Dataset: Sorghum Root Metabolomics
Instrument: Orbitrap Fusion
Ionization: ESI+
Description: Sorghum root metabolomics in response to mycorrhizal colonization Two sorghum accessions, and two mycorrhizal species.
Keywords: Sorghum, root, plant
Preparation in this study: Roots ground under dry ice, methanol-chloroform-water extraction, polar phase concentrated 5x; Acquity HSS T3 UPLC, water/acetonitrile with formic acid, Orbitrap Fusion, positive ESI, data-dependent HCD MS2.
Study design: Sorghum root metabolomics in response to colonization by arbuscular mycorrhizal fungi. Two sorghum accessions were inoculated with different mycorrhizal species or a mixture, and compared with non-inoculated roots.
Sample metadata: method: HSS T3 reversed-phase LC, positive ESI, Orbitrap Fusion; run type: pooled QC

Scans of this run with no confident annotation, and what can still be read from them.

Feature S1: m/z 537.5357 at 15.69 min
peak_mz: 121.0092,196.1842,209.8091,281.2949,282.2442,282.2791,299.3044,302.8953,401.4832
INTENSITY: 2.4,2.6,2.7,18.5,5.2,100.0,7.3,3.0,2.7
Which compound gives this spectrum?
[M+H]+ of C34H68N2O2; probably N-[2-(hexadecanoylamino)ethyl]hexadecanamide, CCCCCCCCCCCCCCCC(=O)NCCNC(=O)CCCCCCCCCCCCCCC or a near isomer. Class: Fatty Acyls. Confidence 0.72.
Peaks:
  299.3044 C18H39N2O+
  282.2791 C18H36NO+
  281.2949 C18H37N2+
Ranked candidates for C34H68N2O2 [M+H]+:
  N-[2-(hexadecanoylamino)ethyl]hexadecanamide, CCCCCCCCCCCCCCCC(=O)NCCNC(=O)CCCCCCCCCCCCCCC: 72%
  2-hexyl-N-[2-(2-hexyldecanoylamino)ethyl]decanamide, CCCCCCCCC(CCCCCC)C(=O)NCCNC(=O)C(CCCCCC)CCCCCCCC: 4%
  other: 24%

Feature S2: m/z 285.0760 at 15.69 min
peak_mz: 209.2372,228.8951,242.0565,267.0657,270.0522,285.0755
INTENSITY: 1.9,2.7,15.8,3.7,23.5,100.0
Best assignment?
Tentatively Acacetin, COc1ccc(-c2cc(=O)c3c(O)cc(O)cc3o2)cc1 or a related isomer (C16H12O5, [M+H]+). Confidence 0.54.
Peaks:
  285.0755 precursor
  270.0522 C15H10O5+•
  242.0565 C14H10O4+•
Ranked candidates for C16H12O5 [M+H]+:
  Acacetin, COc1ccc(-c2cc(=O)c3c(O)cc(O)cc3o2)cc1: 21%
  Genkwanin, COc1cc(O)c2c(=O)cc(-c3ccc(O)cc3)oc2c1: 8%
  other: 71%

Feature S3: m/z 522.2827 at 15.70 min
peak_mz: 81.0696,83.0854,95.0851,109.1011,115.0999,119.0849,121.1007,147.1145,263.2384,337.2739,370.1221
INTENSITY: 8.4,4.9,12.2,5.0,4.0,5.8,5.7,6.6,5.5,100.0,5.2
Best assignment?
Composition C24H45NO9P+; not identified further.

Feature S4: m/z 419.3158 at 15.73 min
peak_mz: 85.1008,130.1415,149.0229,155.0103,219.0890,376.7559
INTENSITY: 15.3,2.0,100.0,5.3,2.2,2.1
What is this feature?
Tentatively Diisononyl phthalate, CC(C)CCCCCCOC(=O)c1ccccc1C(=O)OCCCCCCC(C)C or a related isomer (C26H42O4, [M+H]+). Class: Benzene and substituted derivatives. Confidence 0.52.
Peaks:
  149.0229 C8H5O3+
  85.1008 C6H13+
Ranked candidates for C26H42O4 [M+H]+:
  Diisononyl phthalate, CC(C)CCCCCCOC(=O)c1ccccc1C(=O)OCCCCCCC(C)C: 52%
  Dinonyl phthalate, CCCCCCCCCOC(=O)c1ccccc1C(=O)OCCCCCCCCC: 4%
  Octyl decyl phthalate, CCCCCCCCCCOC(=O)c1ccccc1C(=O)OCCCCCCCC: 4%
  other: 40%

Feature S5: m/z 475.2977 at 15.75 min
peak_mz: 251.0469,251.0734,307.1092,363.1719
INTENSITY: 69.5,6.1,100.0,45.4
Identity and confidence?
Tentatively bis(2,4-ditert-butylphenyl) hydrogen phosphate, CC(C)(C)c1ccc(OP(=O)(O)Oc2ccc(C(C)(C)C)cc2C(C)(C)C)c(C(C)(C)C)c1 (C28H43O4P, [M+H]+). Class: Organic phosphoric acids and derivatives. Confidence 0.58.
Peaks:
  307.1092 C16H20O4P+
  251.0469 C12H12O4P+
Ranked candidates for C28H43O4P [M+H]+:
  bis(2,4-ditert-butylphenyl) hydrogen phosphate, CC(C)(C)c1ccc(OP(=O)(O)Oc2ccc(C(C)(C)C)cc2C(C)(C)C)c(C(C)(C)C)c1: 58%
  other: 42%

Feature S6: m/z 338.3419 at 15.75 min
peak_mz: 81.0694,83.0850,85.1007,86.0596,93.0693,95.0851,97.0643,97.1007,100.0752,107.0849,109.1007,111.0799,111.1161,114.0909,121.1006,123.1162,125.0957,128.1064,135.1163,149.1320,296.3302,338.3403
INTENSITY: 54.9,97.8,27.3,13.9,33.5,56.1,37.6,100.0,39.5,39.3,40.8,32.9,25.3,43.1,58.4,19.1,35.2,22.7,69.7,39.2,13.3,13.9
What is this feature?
Ion C22H44NO+, likely [M+H]+ of C22H43NO; structure open. Class: Fatty Acyls. Confidence 0.96.
Peaks:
  338.3403 precursor
  296.3302 C20H42N+
  149.1320 C11H17+
  135.1163 C10H15+
  128.1064 C7H14NO+
  125.0957 C8H13O+
  123.1162 C9H15+
  121.1006 C9H13+
  114.0909 C6H12NO+
  111.1161 C8H15+
  111.0799 C7H11O+
  109.1007 C8H13+
  107.0849 C8H11+
  100.0752 C5H10NO+
  97.1007 C7H13+
  97.0643 C6H9O+
  95.0851 C7H11+
  93.0693 C7H9+
  86.0596 C4H8NO+
  85.1007 C6H13+
  83.0850 C6H11+
  81.0694 C6H9+

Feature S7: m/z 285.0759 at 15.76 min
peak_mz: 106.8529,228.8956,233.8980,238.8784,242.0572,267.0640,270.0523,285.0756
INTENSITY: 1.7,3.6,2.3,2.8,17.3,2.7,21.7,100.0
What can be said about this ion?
Composition C16H13O5+; not identified further.

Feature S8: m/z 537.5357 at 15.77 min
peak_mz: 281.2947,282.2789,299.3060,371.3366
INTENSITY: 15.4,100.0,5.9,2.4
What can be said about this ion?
[M+H]+ of C34H68N2O2; probably N-[2-(hexadecanoylamino)ethyl]hexadecanamide, CCCCCCCCCCCCCCCC(=O)NCCNC(=O)CCCCCCCCCCCCCCC or a near isomer. Class: Fatty Acyls. Confidence 0.72.
Peaks:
  282.2789 C18H36NO+
  281.2947 C18H37N2+
Ranked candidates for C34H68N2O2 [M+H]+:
  N-[2-(hexadecanoylamino)ethyl]hexadecanamide, CCCCCCCCCCCCCCCC(=O)NCCNC(=O)CCCCCCCCCCCCCCC: 72%
  2-hexyl-N-[2-(2-hexyldecanoylamino)ethyl]decanamide, CCCCCCCCC(CCCCCC)C(=O)NCCNC(=O)C(CCCCCC)CCCCCCCC: 4%
  other: 24%

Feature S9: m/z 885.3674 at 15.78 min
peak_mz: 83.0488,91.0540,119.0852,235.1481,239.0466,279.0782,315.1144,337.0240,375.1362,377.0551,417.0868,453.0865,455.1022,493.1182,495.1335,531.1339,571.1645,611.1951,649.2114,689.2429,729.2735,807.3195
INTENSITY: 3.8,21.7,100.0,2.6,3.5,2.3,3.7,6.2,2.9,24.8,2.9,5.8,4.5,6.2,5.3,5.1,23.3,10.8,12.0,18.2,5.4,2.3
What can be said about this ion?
Tentatively CC(C)(c1ccccc1)c1ccc(OP2(=O)OCC3(CO2)COP(=O)(Oc2ccc(C(C)(C)c4ccccc4)cc2C(C)(C)c2ccccc2)OC3)c(C(C)(C)c2ccccc2)c1 (C53H58O8P2, [M+H]+). Confidence 0.58.
Peaks:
  729.2735 C41H47O8P2+
  689.2429 C45H38O5P+
  649.2114 C42H34O5P+
  571.1645 C36H28O5P+
  531.1339 C33H24O5P+
  495.1335 C30H24O5P+
  493.1182 C30H22O5P+
  455.1022 C27H20O5P+
  453.0865 C27H18O5P+
  377.0551 C21H14O5P+
  337.0240 C18H10O5P+
  119.0852 C9H11+
  91.0540 C7H7+
Ranked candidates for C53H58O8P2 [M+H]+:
  CC(C)(c1ccccc1)c1ccc(OP2(=O)OCC3(CO2)COP(=O)(Oc2ccc(C(C)(C)c4ccccc4)cc2C(C)(C)c2ccccc2)OC3)c(C(C)(C)c2ccccc2)c1: 58%
  other: 42%

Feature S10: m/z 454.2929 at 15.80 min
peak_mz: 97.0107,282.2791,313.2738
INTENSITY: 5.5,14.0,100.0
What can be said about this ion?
Composition C21H45NO7P+; not identified further.

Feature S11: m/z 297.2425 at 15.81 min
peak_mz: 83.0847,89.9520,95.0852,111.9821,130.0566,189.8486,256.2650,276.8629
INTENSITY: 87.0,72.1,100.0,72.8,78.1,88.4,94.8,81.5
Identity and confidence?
Ion C18H33O3+, likely [M+H]+ of C18H32O3; structure open. Much of the strong signal is not assigned to this ion.

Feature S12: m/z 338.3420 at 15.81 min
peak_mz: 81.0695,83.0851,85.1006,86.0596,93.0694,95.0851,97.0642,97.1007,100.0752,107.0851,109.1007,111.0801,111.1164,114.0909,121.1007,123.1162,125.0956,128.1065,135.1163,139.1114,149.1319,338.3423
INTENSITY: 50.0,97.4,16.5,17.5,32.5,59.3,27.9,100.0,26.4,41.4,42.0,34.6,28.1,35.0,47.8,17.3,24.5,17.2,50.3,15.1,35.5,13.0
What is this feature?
Ion C22H44NO+, likely [M+H]+ of C22H43NO; structure open. Class: Fatty Acyls. Confidence 0.96.
Peaks:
  338.3423 precursor
  149.1319 C11H17+
  139.1114 C9H15O+
  135.1163 C10H15+
  128.1065 C7H14NO+
  125.0956 C8H13O+
  123.1162 C9H15+
  121.1007 C9H13+
  114.0909 C6H12NO+
  111.1164 C8H15+
  111.0801 C7H11O+
  109.1007 C8H13+
  107.0851 C8H11+
  100.0752 C5H10NO+
  97.1007 C7H13+
  97.0642 C6H9O+
  95.0851 C7H11+
  93.0694 C7H9+
  86.0596 C4H8NO+
  85.1006 C6H13+
  83.0851 C6H11+
  81.0695 C6H9+

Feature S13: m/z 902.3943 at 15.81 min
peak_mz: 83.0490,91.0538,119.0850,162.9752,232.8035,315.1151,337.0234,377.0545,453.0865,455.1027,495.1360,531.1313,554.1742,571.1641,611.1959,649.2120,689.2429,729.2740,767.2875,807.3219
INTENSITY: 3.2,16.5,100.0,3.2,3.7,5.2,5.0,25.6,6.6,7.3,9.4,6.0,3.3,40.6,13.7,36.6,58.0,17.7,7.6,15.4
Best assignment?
Best ion formula, uncertain: C53H62NO8P2+. This ion alone may not settle the call. Confidence 0.71.
Peaks:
  807.3219 C50H51NO5P2+•
  767.2875 C44H49O8P2+
  729.2740 C44H45NO5P2+•
  689.2429 C41H41NO5P2+•
  649.2120 C42H34O5P+
  611.1959 C39H32O5P+
  531.1313 C26H29O8P2+
  495.1360 C37H19O2+
  455.1027 C27H20O5P+
  453.0865 C27H18O5P+
  377.0545 C14H19O8P2+
  337.0234 C11H15O8P2+
  315.1151 C25H15+
  119.0850 C9H11+
  91.0538 C7H7+

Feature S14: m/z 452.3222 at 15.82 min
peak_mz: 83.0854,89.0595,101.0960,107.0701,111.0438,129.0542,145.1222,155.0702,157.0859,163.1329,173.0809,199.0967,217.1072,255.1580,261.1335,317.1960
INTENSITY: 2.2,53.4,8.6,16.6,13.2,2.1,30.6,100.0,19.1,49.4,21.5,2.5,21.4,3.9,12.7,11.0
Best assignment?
Tentatively Bis[2-(2-butoxyethoxy)ethyl] hexandioate, CCCCOCCOCCOC(=O)CCCCC(=O)OCCOCCOCCCC (C22H42O8, [M+NH4]+). Confidence 0.65.
Peaks:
  217.1072 C10H17O5+
  173.0809 C8H13O4+
  163.1329 C8H19O3+
  157.0859 C8H13O3+
  155.0702 C8H11O3+
  145.1222 C8H17O2+
  111.0438 C6H7O2+
  107.0701 C4H11O3+
  101.0960 C6H13O+
  89.0595 C4H9O2+
Ranked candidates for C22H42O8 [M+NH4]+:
  Bis[2-(2-butoxyethoxy)ethyl] hexandioate, CCCCOCCOCCOC(=O)CCCCC(=O)OCCOCCOCCCC: 65%
  bis[2-[2-(2-methylpropoxy)ethoxy]ethyl] hexanedioate, CC(C)COCCOCCOC(=O)CCCCC(=O)OCCOCCOCC(C)C: 5%
  other: 30%

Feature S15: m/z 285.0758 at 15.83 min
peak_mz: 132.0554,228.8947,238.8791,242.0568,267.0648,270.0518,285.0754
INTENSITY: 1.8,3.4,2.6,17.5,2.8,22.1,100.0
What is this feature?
Tentatively Acacetin, COc1ccc(-c2cc(=O)c3c(O)cc(O)cc3o2)cc1 or a related isomer (C16H12O5, [M+H]+). Confidence 0.54.
Peaks:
  285.0754 precursor
  270.0518 C15H10O5+•
  267.0648 C16H11O4+
  242.0568 C14H10O4+•
Ranked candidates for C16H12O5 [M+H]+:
  Acacetin, COc1ccc(-c2cc(=O)c3c(O)cc(O)cc3o2)cc1: 21%
  Genkwanin, COc1cc(O)c2c(=O)cc(-c3ccc(O)cc3)oc2c1: 8%
  other: 71%

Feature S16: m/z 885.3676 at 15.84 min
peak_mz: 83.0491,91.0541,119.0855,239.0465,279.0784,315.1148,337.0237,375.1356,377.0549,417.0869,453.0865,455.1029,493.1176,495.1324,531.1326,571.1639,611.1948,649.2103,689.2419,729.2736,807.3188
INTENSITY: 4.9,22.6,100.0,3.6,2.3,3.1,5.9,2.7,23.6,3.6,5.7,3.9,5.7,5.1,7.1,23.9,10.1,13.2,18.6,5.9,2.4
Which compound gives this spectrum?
Tentatively CC(C)(c1ccccc1)c1ccc(OP2(=O)OCC3(CO2)COP(=O)(Oc2ccc(C(C)(C)c4ccccc4)cc2C(C)(C)c2ccccc2)OC3)c(C(C)(C)c2ccccc2)c1 (C53H58O8P2, [M+H]+). Confidence 0.58.
Peaks:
  729.2736 C41H47O8P2+
  493.1176 C30H22O5P+
  453.0865 C27H18O5P+
  119.0855 C9H11+
  91.0541 C7H7+
  83.0491 C5H7O+
Ranked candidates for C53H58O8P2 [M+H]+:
  CC(C)(c1ccccc1)c1ccc(OP2(=O)OCC3(CO2)COP(=O)(Oc2ccc(C(C)(C)c4ccccc4)cc2C(C)(C)c2ccccc2)OC3)c(C(C)(C)c2ccccc2)c1: 58%
  other: 42%

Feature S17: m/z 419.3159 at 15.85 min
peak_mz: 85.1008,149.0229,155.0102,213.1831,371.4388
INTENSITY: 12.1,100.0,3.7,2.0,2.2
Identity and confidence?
Tentatively Diisononyl phthalate, CC(C)CCCCCCOC(=O)c1ccccc1C(=O)OCCCCCCC(C)C or a related isomer (C26H42O4, [M+H]+). Class: Benzene and substituted derivatives. Confidence 0.52.
Peaks:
  149.0229 C8H5O3+
  85.1008 C6H13+
Ranked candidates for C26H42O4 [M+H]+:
  Diisononyl phthalate, CC(C)CCCCCCOC(=O)c1ccccc1C(=O)OCCCCCCC(C)C: 52%
  Dinonyl phthalate, CCCCCCCCCOC(=O)c1ccccc1C(=O)OCCCCCCCCC: 5%
  Octyl decyl phthalate, CCCCCCCCCCOC(=O)c1ccccc1C(=O)OCCCCCCCC: 4%
  other: 39%

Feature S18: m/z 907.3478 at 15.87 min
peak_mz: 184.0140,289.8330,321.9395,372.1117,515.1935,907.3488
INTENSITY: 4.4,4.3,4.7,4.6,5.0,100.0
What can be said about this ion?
Best ion formula, uncertain: C53H58NaO8P2+. This ion alone may not settle the call. Confidence 0.63.

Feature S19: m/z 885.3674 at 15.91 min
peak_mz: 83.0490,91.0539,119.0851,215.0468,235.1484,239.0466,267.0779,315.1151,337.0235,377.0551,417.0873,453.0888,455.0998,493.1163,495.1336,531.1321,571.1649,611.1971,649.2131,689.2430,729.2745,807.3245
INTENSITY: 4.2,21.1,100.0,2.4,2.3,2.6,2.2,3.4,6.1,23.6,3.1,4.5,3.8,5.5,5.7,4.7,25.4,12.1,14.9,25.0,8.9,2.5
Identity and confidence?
Tentatively CC(C)(c1ccccc1)c1ccc(OP2(=O)OCC3(CO2)COP(=O)(Oc2ccc(C(C)(C)c4ccccc4)cc2C(C)(C)c2ccccc2)OC3)c(C(C)(C)c2ccccc2)c1 (C53H58O8P2, [M+H]+). Confidence 0.58.
Peaks:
  689.2430 C45H38O5P+
  649.2131 C42H34O5P+
  611.1971 C39H32O5P+
  571.1649 C36H28O5P+
  495.1336 C30H24O5P+
  493.1163 C23H27O8P2+
  377.0551 C21H14O5P+
  119.0851 C9H11+
  91.0539 C7H7+
  83.0490 C5H7O+
Ranked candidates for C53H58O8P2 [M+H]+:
  CC(C)(c1ccccc1)c1ccc(OP2(=O)OCC3(CO2)COP(=O)(Oc2ccc(C(C)(C)c4ccccc4)cc2C(C)(C)c2ccccc2)OC3)c(C(C)(C)c2ccccc2)c1: 58%
  other: 42%

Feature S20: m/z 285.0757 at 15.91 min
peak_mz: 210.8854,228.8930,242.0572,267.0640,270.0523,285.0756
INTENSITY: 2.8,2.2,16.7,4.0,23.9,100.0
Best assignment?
Composition C16H13O5+; not identified further.

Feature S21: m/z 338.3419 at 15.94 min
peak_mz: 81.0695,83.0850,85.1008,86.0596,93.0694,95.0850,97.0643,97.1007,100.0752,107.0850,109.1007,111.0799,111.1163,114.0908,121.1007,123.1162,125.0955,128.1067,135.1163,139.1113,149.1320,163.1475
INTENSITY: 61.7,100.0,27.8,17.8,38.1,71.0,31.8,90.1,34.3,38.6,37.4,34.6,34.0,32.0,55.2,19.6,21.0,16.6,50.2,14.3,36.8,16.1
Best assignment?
Ion C22H44NO+, likely [M+H]+ of C22H43NO; structure open. Class: Fatty Acyls. Confidence 0.96.
Peaks:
  163.1475 C12H19+
  149.1320 C11H17+
  139.1113 C9H15O+
  135.1163 C10H15+
  128.1067 C7H14NO+
  125.0955 C8H13O+
  123.1162 C9H15+
  121.1007 C9H13+
  114.0908 C6H12NO+
  111.1163 C8H15+
  111.0799 C7H11O+
  109.1007 C8H13+
  107.0850 C8H11+
  100.0752 C5H10NO+
  97.1007 C7H13+
  97.0643 C6H9O+
  95.0850 C7H11+
  93.0694 C7H9+
  86.0596 C4H8NO+
  85.1008 C6H13+
  83.0850 C6H11+
  81.0695 C6H9+

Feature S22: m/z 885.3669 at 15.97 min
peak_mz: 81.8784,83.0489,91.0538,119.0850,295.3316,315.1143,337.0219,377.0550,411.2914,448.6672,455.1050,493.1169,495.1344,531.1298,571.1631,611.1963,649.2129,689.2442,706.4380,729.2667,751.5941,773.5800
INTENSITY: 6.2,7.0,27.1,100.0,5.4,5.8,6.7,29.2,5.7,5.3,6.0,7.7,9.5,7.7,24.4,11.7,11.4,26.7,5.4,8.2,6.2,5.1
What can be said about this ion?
Tentatively CC(C)(c1ccccc1)c1ccc(OP2(=O)OCC3(CO2)COP(=O)(Oc2ccc(C(C)(C)c4ccccc4)cc2C(C)(C)c2ccccc2)OC3)c(C(C)(C)c2ccccc2)c1 (C53H58O8P2, [M+H]+). Confidence 0.56.
Peaks:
  689.2442 C45H38O5P+
  649.2129 C42H34O5P+
  611.1963 C39H32O5P+
  571.1631 C29H33O8P2+
  531.1298 C26H29O8P2+
  495.1344 C30H24O5P+
  377.0550 C21H14O5P+
  337.0219 C11H15O8P2+
  315.1143 C18H20O3P+
  119.0850 C9H11+
  91.0538 C7H7+
  83.0489 C5H7O+
Ranked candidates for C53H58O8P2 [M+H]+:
  CC(C)(c1ccccc1)c1ccc(OP2(=O)OCC3(CO2)COP(=O)(Oc2ccc(C(C)(C)c4ccccc4)cc2C(C)(C)c2ccccc2)OC3)c(C(C)(C)c2ccccc2)c1: 56%
  other: 44%
